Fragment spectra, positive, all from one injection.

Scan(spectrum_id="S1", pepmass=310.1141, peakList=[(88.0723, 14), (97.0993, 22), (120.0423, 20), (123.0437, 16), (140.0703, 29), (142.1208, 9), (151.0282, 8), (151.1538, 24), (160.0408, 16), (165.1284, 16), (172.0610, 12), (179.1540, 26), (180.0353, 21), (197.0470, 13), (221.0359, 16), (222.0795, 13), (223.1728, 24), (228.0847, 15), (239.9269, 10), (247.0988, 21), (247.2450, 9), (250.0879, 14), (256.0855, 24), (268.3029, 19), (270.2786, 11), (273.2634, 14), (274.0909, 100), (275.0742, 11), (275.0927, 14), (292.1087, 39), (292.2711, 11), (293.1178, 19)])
C11H20NO9+; most likely C11H19NO9 as [M+H]+. No structure assigned. It comes off at 663 s.

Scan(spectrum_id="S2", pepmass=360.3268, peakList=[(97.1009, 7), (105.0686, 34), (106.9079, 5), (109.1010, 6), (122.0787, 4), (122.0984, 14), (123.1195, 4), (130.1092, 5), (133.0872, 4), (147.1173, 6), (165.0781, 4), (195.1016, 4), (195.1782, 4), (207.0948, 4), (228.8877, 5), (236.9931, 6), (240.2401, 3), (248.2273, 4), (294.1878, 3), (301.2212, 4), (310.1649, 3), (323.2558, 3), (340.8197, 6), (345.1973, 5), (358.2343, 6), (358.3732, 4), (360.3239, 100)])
Composition C24H42NO+; not identified further. It comes off at 664 s.

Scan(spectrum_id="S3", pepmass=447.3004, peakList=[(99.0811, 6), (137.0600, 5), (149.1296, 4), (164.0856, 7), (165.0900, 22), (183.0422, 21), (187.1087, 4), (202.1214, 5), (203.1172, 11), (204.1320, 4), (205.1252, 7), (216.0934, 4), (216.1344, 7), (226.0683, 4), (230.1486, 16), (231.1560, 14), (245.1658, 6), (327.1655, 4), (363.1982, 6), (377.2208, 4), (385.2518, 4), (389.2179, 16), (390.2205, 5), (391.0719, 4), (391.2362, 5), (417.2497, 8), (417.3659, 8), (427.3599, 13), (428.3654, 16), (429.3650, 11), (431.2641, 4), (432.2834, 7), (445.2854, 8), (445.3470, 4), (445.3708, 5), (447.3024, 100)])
Ion formula probably C29H39N2O2+. The call may need more than this one scan. It comes off at 664 s.

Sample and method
Organism or sample type: Mus musculus
Mass spectrometer: maXis
Preparation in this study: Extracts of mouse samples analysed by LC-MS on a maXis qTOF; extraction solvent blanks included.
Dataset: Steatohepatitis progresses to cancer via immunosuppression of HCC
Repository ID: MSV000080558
